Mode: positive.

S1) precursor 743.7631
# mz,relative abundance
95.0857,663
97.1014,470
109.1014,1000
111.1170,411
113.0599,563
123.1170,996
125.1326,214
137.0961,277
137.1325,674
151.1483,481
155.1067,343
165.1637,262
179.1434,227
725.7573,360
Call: Candidate ion formulas, none certain: C51H99O2+, score 0.85. Top candidate: [M+H]+ of C51H98O2. Assuming C51H99O2+: assigned ions: 725.7573 C51H97O+, 179.1434 C12H19O+, 165.1637 C12H21+, 155.1067 C9H15O2+, 151.1483 C11H19+, 137.1325 C10H17+, 137.0961 C9H13O+, 125.1326 C9H17+, 123.1170 C9H15+, 113.0599 C6H9O2+, 111.1170 C8H15+, 109.1014 C8H13+, 97.1014 C7H13+, 95.0857 C7H11+. tR 4203 s.

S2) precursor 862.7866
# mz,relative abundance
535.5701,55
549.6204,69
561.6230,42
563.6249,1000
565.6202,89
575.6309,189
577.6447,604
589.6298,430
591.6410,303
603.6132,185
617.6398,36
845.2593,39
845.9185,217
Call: Ion formula probably C54H104NO6+. This scan alone may not settle the call. tR 4230 s.

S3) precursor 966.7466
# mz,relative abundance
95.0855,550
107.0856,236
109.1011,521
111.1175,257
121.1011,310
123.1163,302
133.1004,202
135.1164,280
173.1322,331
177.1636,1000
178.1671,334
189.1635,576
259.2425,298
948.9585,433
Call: Small ions: 173.1322 C13H17+, 135.1164 C10H15+, 123.1163 C9H15+, 121.1011 C9H13+, 111.1175 C8H15+, 109.1011 C8H13+, 107.0856 C8H11+, 95.0855 C7H11+. tR 4226 s.

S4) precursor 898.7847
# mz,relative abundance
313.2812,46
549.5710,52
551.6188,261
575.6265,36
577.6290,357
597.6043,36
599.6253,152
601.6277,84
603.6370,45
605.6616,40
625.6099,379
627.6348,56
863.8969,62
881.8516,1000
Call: Ion formula probably C57H104NO6+. tR 4200 s.

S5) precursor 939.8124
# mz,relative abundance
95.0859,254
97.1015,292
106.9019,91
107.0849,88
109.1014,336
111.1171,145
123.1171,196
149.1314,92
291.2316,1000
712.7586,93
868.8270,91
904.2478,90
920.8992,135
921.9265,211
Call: Ion formula probably C59H107N2O6+. Another ion of the same compound would help confirm this. Confidence 0.68. tR 4186 s.
Peak formulas, by exact mass: 291.2316 = C19H31O2+ | 123.1171 = C9H15+ | 111.1171 = C8H15+ | 109.1014 = C8H13+ | 107.0849 = C8H11+ | 97.1015 = C7H13+ | 95.0859 = C7H11+

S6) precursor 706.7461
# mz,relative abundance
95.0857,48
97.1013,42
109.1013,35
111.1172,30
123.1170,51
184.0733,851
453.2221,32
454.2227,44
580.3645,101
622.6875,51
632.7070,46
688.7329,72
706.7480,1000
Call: Small ions: 123.1170 C9H15+, 95.0857 C7H11+. tR 4146 s.

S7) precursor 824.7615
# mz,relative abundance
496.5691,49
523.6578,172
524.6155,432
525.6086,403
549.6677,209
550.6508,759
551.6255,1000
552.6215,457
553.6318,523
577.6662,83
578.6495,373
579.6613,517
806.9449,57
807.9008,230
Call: Ion formula probably C51H100NO6+. What was isolated is the M+2 isotope of that ion. tR 4207 s.

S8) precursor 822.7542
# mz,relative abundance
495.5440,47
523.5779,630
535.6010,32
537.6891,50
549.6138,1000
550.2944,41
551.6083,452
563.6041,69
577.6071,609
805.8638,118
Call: The ion is C51H100NO6+. This scan alone may not settle the call. tR 4200 s.

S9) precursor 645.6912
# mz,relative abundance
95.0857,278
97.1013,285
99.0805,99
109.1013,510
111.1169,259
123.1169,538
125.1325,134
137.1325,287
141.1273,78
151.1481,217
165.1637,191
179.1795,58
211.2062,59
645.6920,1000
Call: Candidate ion formulas, none certain: C45H89O+, score 0.68. Top candidate: [M+H]+ of C45H88O. Assuming C45H89O+: assigned ions: 211.2062 C14H27O+, 179.1795 C13H23+, 165.1637 C12H21+, 151.1481 C11H19+, 141.1273 C9H17O+, 137.1325 C10H17+, 125.1325 C9H17+, 123.1169 C9H15+, 111.1169 C8H15+, 109.1013 C8H13+, 99.0805 C6H11O+, 97.1013 C7H13+, 95.0857 C7H11+. tR 4210 s.

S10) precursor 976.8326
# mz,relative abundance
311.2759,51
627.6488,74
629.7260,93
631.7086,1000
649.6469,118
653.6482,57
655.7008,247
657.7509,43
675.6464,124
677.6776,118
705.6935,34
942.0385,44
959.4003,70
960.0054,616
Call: Ion formula probably C63H110NO6+. Likely class: Glycerolipids. Confidence 0.83. tR 4240 s.
Peak formulas, by exact mass: 677.6776 = C45H89O3+ | 675.6464 = C48H83O+ | 649.6469 = C43H85O3+ | 631.7086 = C45H91+

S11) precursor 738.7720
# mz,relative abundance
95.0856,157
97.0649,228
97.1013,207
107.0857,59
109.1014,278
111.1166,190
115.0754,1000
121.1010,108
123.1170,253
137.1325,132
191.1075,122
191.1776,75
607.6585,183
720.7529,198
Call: Candidate ion formulas, none certain: C48H100NO3+, score 0.57. Assuming C48H100NO3+: assigned ions: 137.1325 C10H17+, 123.1170 C9H15+, 121.1010 C9H13+, 115.0754 C6H11O2+, 111.1166 C8H15+, 109.1014 C8H13+, 107.0857 C8H11+, 97.1013 C7H13+, 97.0649 C6H9O+, 95.0856 C7H11+. tR 4153 s.

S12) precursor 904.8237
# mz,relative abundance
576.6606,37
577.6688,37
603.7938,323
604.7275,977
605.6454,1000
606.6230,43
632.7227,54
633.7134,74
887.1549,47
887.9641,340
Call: Ion formula probably C57H108NO6+. What was isolated is the M+2 isotope of that ion. tR 4254 s.

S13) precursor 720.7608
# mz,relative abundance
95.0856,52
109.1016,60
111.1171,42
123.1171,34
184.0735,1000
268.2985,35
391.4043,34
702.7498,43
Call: Small ions: 109.1016 C8H13+, 95.0856 C7H11+. tR 4165 s.

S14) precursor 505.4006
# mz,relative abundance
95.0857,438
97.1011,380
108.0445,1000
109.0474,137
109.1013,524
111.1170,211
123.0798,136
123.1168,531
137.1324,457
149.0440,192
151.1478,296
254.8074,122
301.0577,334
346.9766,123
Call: Candidate ion formulas, none certain: C30H53N2O4+, score 0.53. Top candidate: [M+H]+ of C30H52N2O4. Assuming C30H53N2O4+: fragments: 151.1478 C11H19+, 137.1324 C10H17+, 123.1168 C9H15+, 123.0798 C8H11O+, 111.1170 C8H15+, 109.1013 C8H13+, 108.0445 C6H6NO+, 97.1011 C7H13+, 95.0857 C7H11+. tR 4246 s.

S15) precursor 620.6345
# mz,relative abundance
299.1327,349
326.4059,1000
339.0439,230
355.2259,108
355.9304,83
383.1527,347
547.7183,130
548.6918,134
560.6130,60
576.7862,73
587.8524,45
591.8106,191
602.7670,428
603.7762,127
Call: The ion is C41H82NO2+. This scan alone may not settle the call. tR 4226 s.

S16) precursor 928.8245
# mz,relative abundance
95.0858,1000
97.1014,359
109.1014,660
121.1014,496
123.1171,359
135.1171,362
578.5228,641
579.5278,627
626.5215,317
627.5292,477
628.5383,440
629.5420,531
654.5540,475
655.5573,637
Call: Ion formula probably C59H108NO6+. What was isolated is the M+2 isotope of that ion. Confidence 0.54. tR 4242 s.

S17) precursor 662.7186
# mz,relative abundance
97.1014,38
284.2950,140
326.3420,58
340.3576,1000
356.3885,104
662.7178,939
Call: Ion formula probably C45H92NO+. Confidence 0.67. tR 4231 s.
Peak formulas, by exact mass: 662.7178 = C45H92NO+ (precursor) | 356.3885 = C23H50NO+ | 340.3576 = C22H46NO+ | 326.3420 = C21H44NO+ | 284.2950 = C18H38NO+
Ranked candidates for C45H91NO [M+H]+: CCCCCCCCCCCCCCCCCCCCCCCNC(=O)CCCCCCCCCCCCCCCCCCCCC (in silico) 0.17 | other 0.83

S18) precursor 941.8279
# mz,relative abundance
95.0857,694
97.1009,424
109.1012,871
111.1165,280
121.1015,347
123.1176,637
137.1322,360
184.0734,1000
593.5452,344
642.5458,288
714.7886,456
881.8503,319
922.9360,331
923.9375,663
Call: Small ions: 137.1322 C10H17+, 123.1176 C9H15+, 121.1015 C9H13+, 111.1165 C8H15+, 109.1012 C8H13+, 97.1009 C7H13+, 95.0857 C7H11+. tR 4224 s.

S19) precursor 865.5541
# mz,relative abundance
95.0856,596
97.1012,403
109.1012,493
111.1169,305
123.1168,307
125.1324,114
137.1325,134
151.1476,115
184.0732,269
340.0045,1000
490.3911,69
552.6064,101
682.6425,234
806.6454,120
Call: Small ions: 151.1476 C11H19+, 137.1325 C10H17+, 125.1324 C9H17+, 123.1168 C9H15+, 111.1169 C8H15+, 109.1012 C8H13+, 97.1012 C7H13+, 95.0856 C7H11+. tR 4161 s.

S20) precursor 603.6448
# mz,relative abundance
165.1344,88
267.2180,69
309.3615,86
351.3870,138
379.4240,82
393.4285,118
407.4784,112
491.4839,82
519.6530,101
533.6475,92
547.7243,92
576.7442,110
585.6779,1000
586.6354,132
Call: Ion formula probably C42H83O+. This scan alone may not settle the call. tR 4160 s.

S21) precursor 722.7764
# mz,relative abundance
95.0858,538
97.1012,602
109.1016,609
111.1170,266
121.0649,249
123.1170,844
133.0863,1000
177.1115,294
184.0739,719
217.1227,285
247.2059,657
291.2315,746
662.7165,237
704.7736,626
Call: Small ions: 133.0863 C6H13O3+, 123.1170 C9H15+, 111.1170 C8H15+, 109.1016 C8H13+, 97.1012 C7H13+, 95.0858 C7H11+. Commonly read as 133.0863 (polyethylene glycol unit), though other structures fit. tR 4164 s.

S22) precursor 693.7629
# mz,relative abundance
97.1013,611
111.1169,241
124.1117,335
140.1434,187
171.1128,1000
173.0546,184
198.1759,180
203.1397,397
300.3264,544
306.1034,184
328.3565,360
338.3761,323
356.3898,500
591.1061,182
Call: Small ions: 140.1434 C9H18N+, 124.1117 C8H14N+, 111.1169 C8H15+, 97.1013 C7H13+. tR 4236 s.

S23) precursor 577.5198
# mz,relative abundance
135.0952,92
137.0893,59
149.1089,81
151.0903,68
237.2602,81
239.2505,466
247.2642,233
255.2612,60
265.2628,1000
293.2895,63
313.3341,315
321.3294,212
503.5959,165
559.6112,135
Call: The ion is C37H69O4+. This scan alone may not settle the call. tR 4256 s.

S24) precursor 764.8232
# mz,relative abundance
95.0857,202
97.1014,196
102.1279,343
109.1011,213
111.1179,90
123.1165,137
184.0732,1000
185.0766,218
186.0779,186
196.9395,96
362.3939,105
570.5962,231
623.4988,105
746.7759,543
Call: Small ions: 123.1165 C9H15+, 111.1179 C8H15+, 109.1011 C8H13+, 102.1279 C6H16N+, 97.1014 C7H13+, 95.0857 C7H11+. tR 4231 s.

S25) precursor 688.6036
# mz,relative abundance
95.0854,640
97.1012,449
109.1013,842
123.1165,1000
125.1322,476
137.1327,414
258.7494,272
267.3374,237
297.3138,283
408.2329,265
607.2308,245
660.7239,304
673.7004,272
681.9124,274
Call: Ion formula probably C47H78NO2+. Confidence 0.79. tR 4247 s.
Peak formulas, by exact mass: 297.3138 = C20H41O+ | 137.1327 = C10H17+ | 125.1322 = C9H17+ | 123.1165 = C9H15+ | 109.1013 = C8H13+ | 97.1012 = C7H13+ | 95.0854 = C7H11+

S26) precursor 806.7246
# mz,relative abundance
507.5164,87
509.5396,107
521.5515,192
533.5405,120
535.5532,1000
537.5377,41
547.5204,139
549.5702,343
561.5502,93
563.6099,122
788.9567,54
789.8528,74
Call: Ion formula probably C50H96NO6+. tR 4146 s.

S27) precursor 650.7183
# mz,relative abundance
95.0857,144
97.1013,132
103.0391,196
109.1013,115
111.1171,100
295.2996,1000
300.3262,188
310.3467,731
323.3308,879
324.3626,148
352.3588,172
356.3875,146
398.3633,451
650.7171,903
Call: Candidate ion formulas, none certain: C44H92NO+, score 0.36. Small ions: 111.1171 C8H15+, 109.1013 C8H13+, 103.0391 C4H7O3+, 97.1013 C7H13+, 95.0857 C7H11+. tR 4182 s.

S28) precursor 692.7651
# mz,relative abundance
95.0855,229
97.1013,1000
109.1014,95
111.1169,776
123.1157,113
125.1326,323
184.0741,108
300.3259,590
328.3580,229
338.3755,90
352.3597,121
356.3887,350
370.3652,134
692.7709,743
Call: Reads as inorganic or metal-containing ion. This scan alone may not settle the call. Confidence 0.78. tR 4242 s.

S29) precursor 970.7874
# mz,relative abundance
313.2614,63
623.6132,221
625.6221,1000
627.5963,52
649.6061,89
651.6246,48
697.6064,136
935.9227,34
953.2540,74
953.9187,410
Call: Ion formula probably C63H104NO6+. This scan alone may not settle the call. tR 4137 s.

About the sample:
Sample origin: Homo sapiens
Instrument: LTQ Orbitrap Velos
Preparation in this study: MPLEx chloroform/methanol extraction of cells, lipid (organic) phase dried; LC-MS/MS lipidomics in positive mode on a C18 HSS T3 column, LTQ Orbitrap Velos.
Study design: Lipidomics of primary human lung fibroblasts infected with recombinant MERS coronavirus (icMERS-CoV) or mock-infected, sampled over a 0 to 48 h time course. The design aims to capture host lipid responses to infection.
Time: 0 h
Method: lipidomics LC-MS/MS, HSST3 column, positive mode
Treatment: icMERS-CoV infection
Material: primary lung fibroblasts
Title: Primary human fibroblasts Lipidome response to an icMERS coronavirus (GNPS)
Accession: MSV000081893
